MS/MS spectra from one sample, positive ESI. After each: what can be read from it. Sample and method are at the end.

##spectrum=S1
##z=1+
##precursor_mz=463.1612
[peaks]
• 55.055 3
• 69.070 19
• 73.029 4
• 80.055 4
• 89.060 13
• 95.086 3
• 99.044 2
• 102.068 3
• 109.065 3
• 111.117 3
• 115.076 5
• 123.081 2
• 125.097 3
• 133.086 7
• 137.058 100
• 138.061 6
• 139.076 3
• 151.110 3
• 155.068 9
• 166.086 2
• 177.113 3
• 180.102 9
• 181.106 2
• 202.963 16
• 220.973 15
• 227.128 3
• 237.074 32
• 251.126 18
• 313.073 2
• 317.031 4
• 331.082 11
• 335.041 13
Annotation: Low-mass fragments fit 133.086 C6H13O3+, 89.060 C4H9O2+, 69.070 C5H9+. tR 3.4 min.

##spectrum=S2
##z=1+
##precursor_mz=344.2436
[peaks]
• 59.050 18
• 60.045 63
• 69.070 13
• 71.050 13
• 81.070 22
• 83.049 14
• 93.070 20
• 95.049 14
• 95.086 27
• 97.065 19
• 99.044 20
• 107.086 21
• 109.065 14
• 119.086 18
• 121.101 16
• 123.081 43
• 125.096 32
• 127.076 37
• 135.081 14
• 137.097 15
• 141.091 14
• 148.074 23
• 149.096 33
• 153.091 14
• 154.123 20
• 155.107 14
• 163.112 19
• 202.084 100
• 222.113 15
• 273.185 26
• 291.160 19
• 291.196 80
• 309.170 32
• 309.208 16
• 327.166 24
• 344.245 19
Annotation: Tentative composition C18H34NO5+. tR 3.4 min.
Annotated peaks: 344.245 C18H34NO5+ precursor | 309.208 C18H29O4+ loss of H2O + NH3 | 291.196 C18H27O3+ loss of 2 H2O + NH3 | 273.185 C18H25O2+ loss of H9NO3 | 163.112 C11H15O+ | 155.107 C9H15O2+ | 154.123 C9H16NO+ | 153.091 C9H13O2+ | 149.096 C10H13O+ | 141.091 C8H13O2+ | 137.097 C9H13O+ | 135.081 C9H11O+ | 127.076 C7H11O2+ | 125.096 C8H13O+ | 123.081 C8H11O+ | 121.101 C9H13+ | 119.086 C9H11+ | 109.065 C7H9O+ | 107.086 C8H11+ | 99.044 C5H7O2+ | 97.065 C6H9O+ | 95.086 C7H11+ | 95.049 C6H7O+ | 93.070 C7H9+ | 83.049 C5H7O+ | 81.070 C6H9+ | 71.050 C4H7O+ | 69.070 C5H9+ | 59.050 C3H7O+

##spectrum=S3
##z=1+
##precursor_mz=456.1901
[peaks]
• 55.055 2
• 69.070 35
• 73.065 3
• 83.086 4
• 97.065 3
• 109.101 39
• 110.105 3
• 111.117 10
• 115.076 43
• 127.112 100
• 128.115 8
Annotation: Formula candidates: C18H34NO10S+ 0.34. Low-mass fragments fit 127.112 C8H15O+, 115.076 C6H11O2+, 111.117 C8H15+, 109.101 C8H13+, 69.070 C5H9+. tR 3.4 min.

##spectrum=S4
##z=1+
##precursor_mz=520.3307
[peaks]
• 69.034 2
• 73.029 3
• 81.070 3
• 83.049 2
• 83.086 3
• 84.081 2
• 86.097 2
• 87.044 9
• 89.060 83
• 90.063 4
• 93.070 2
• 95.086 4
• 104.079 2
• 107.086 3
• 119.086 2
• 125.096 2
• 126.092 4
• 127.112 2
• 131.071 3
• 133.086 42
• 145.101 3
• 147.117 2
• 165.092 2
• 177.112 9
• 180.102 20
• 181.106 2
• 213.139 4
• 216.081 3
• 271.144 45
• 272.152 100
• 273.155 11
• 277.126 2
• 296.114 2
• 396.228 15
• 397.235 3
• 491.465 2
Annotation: Low-mass fragments fit 133.086 C6H13O3+, 89.060 C4H9O2+, 87.044 C4H7O2+. tR 3.4 min.

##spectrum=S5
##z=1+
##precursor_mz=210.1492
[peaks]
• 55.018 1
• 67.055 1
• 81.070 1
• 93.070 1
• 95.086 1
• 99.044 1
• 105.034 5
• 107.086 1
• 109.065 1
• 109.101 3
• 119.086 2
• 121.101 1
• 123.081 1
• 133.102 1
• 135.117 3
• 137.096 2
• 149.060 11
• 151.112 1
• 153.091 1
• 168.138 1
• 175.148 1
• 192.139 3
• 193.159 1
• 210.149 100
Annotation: Tentative composition C12H20NO2+. tR 3.5 min.
Annotated peaks: 210.149 C12H20NO2+ precursor | 192.139 C12H18NO+ loss of H2O | 168.138 C10H18NO+ loss of C2H2O | 153.091 C9H13O2+ loss of C3H7N | 151.112 C10H15O+ loss of C2H5NO | 137.096 C9H13O+ loss of C3H7NO | 135.117 C10H15+ loss of C2H5NO2 | 133.102 C10H13+ loss of C2H7NO2 | 123.081 C8H11O+ loss of C4H9NO | 121.101 C9H13+ loss of C3H7NO2 | 119.086 C9H11+ loss of C3H9NO2 | 109.101 C8H13+ | 109.065 C7H9O+ | 107.086 C8H11+ | 105.034 C7H5O+ | 99.044 C5H7O2+ | 95.086 C7H11+ | 93.070 C7H9+ | 81.070 C6H9+ | 67.055 C5H7+ | 55.018 C3H3O+

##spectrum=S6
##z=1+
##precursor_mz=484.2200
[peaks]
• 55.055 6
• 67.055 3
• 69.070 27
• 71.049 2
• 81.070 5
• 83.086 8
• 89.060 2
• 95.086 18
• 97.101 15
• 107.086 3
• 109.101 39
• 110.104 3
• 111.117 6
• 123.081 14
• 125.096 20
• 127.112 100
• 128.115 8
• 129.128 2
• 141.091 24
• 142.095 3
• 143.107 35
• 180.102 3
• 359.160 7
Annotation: Formula candidates: C23H34NO10+ 0.14. Low-mass fragments fit 143.107 C8H15O2+, 141.091 C8H13O2+, 127.112 C8H15O+, 125.096 C8H13O+, 123.081 C8H11O+, 111.117 C8H15+, 109.101 C8H13+, 97.101 C7H13+, 95.086 C7H11+, 83.086 C6H11+, 69.070 C5H9+, 55.055 C4H7+. tR 3.7 min.

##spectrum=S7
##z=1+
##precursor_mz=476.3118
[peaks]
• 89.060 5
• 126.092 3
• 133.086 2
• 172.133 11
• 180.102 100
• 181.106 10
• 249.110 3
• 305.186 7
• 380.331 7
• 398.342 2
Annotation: Tentative composition C26H42N3O5+. tR 3.7 min.
Annotated peaks: 305.186 C17H25N2O3+ | 180.102 C10H14NO2+ | 172.133 C9H18NO2+

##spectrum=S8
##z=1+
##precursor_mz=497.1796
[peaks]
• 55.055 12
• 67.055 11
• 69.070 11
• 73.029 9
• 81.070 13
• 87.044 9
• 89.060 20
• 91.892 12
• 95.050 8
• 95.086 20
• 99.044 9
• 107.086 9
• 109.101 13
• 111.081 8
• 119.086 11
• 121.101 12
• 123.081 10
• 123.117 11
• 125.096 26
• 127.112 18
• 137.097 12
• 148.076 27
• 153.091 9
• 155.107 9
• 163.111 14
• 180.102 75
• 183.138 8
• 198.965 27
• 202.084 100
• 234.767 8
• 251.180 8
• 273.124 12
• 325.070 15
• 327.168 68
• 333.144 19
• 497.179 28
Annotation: Low-mass fragments fit 155.107 C9H15O2+, 137.097 C9H13O+, 127.112 C8H15O+, 125.096 C8H13O+, 123.117 C9H15+, 123.081 C8H11O+, 121.101 C9H13+, 119.086 C9H11+, 111.081 C7H11O+, 109.101 C8H13+, 107.086 C8H11+, 99.044 C5H7O2+, 95.086 C7H11+, 95.050 C6H7O+, 89.060 C4H9O2+, 87.044 C4H7O2+, 81.070 C6H9+, 73.029 C3H5O2+, 69.070 C5H9+, 67.055 C5H7+, 55.055 C4H7+. tR 3.7 min.

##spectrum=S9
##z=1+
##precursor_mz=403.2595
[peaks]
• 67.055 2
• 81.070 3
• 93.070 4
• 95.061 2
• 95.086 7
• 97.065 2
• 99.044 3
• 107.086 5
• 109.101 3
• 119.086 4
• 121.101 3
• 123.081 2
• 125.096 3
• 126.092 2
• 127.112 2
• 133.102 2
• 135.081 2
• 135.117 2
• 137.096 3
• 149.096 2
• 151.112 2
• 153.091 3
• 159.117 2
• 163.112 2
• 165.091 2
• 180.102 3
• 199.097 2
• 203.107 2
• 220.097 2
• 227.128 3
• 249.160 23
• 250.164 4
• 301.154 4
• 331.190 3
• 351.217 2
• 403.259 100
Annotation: Tentative composition C23H35N2O4+. tR 3.7 min.
Annotated peaks: 403.259 C23H35N2O4+ precursor | 331.190 C20H27O4+ loss of C3H8N2 | 301.154 C17H21N2O3+ | 249.160 C14H21N2O2+ | 227.128 C12H19O4+ | 220.097 C12H14NO3+ | 203.107 C13H15O2+ | 199.097 C10H15O4+ | 180.102 C10H14NO2+ | 165.091 C10H13O2+ | 163.112 C11H15O+ | 159.117 C12H15+ | 153.091 C9H13O2+ | 151.112 C10H15O+ | 149.096 C10H13O+ | 137.096 C9H13O+ | 135.117 C10H15+ | 135.081 C9H11O+ | 133.102 C10H13+ | 127.112 C8H15O+ | 126.092 C7H12NO+ | 125.096 C8H13O+ | 123.081 C8H11O+ | 121.101 C9H13+ | 119.086 C9H11+ | 109.101 C8H13+ | 107.086 C8H11+ | 99.044 C5H7O2+ | 97.065 C6H9O+ | 95.086 C7H11+ | 95.061 C5H7N2+ | 93.070 C7H9+ | 81.070 C6H9+ | 67.055 C5H7+

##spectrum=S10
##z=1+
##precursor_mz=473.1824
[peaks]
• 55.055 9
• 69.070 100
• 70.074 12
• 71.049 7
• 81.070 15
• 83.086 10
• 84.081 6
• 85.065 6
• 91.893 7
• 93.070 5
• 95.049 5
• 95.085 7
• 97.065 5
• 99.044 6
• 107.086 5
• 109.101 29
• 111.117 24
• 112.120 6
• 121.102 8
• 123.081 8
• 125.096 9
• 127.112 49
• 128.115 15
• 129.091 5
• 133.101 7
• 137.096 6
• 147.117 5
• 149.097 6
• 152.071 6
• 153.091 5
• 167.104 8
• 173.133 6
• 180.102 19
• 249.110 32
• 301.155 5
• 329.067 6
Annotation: C20H34NaO9S+; most likely C20H34O9S as [M+Na]+. No structure assigned. tR 3.8 min.
Annotated peaks: 329.067 C12H18NaO7S+ | 249.110 C12H18NaO4+ | 173.133 C13H17+ | 167.104 C8H16NaO2+ | 153.091 C9H13O2+ | 149.097 C10H13O+ | 147.117 C11H15+ | 137.096 C9H13O+ | 133.101 C10H13+ | 129.091 C7H13O2+ | 127.112 C8H15O+ | 125.096 C8H13O+ | 123.081 C8H11O+ | 121.102 C9H13+ | 111.117 C8H15+ | 109.101 C8H13+ | 107.086 C8H11+ | 99.044 C5H7O2+ | 97.065 C6H9O+ | 95.085 C7H11+ | 95.049 C6H7O+ | 93.070 C7H9+ | 85.065 C5H9O+ | 83.086 C6H11+ | 81.070 C6H9+ | 71.049 C4H7O+ | 69.070 C5H9+ | 55.055 C4H7+

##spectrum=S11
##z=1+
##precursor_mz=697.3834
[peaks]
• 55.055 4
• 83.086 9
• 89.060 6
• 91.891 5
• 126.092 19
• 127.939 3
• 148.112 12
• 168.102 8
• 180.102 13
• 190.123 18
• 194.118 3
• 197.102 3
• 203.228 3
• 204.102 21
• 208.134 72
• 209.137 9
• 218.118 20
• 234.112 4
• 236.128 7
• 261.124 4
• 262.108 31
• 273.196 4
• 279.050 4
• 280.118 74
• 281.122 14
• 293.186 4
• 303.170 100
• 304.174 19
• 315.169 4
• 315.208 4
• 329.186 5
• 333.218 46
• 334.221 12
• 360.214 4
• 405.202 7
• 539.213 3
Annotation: Low-mass fragments fit 148.112 C10H14N+, 126.092 C7H12NO+, 89.060 C4H9O2+, 83.086 C6H11+. tR 3.9 min.

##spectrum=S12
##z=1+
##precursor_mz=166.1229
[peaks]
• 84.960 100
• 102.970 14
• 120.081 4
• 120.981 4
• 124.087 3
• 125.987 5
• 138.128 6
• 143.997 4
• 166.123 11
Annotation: Tentative composition C10H16NO+. Much of the strong signal is not assigned to this ion. tR 4.2 min.

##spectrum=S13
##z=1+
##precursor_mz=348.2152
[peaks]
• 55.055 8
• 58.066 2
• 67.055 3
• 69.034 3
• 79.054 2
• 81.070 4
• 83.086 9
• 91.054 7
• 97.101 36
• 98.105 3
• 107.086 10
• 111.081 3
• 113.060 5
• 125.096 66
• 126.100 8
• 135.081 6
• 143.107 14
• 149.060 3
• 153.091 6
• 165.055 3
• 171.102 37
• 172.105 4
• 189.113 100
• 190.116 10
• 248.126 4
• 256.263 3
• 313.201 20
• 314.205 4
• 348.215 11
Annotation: C18H31NNaO4+; most likely C18H31NO4 as [M+Na]+. No structure assigned. This ion alone may not settle the call. tR 4.4 min.
Annotated peaks: 348.215 C18H31NNaO4+ precursor | 248.126 C12H19NNaO3+ | 189.113 C9H17O4+ | 171.102 C9H15O3+ | 153.091 C9H13O2+ | 143.107 C8H15O2+ | 135.081 C9H11O+ | 125.096 C8H13O+ | 113.060 C6H9O2+ | 107.086 C8H11+ | 97.101 C7H13+ | 91.054 C7H7+ | 83.086 C6H11+ | 81.070 C6H9+ | 55.055 C4H7+

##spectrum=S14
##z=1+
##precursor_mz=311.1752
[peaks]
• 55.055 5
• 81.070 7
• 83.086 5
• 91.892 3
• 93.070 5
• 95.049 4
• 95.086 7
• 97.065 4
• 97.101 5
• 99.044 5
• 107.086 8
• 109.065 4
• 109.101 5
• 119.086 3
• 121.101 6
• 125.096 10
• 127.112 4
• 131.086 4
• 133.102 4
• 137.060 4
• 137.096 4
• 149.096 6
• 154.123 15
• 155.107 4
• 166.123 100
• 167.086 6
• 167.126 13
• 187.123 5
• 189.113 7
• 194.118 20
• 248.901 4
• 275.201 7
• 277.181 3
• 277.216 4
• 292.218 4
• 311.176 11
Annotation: Formula candidates: C19H23N2O2+ 0.44. Low-mass fragments fit 166.123 C10H16NO+, 149.096 C10H13O+, 125.096 C8H13O+, 121.101 C9H13+, 109.101 C8H13+, 107.086 C8H11+, 95.086 C7H11+, 83.086 C6H11+, 81.070 C6H9+, 55.055 C4H7+. tR 4.4 min.

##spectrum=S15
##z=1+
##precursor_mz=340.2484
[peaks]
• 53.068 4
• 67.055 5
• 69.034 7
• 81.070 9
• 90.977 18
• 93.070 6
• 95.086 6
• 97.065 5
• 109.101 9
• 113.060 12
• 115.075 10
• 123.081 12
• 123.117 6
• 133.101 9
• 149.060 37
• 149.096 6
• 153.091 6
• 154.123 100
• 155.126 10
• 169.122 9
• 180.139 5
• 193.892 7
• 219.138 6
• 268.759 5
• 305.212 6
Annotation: C19H34NO4+; most likely C19H33NO4 as [M+H]+. No structure assigned. tR 4.4 min.
Annotated peaks: 305.212 C19H29O3+ loss of H2O + NH3 | 180.139 C11H18NO+ | 169.122 C10H17O2+ | 154.123 C9H16NO+ | 153.091 C9H13O2+ | 149.096 C10H13O+ | 149.060 C9H9O2+ | 133.101 C10H13+ | 123.117 C9H15+ | 123.081 C8H11O+ | 115.075 C6H11O2+ | 113.060 C6H9O2+ | 109.101 C8H13+ | 97.065 C6H9O+ | 95.086 C7H11+ | 93.070 C7H9+ | 81.070 C6H9+ | 69.034 C4H5O+ | 67.055 C5H7+

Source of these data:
Sample origin: Homo sapiens
Instrument: Q Exactive
Study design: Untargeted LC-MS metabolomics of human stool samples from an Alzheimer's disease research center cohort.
Material: stool
Project: U19 Stanford ADRC Samples
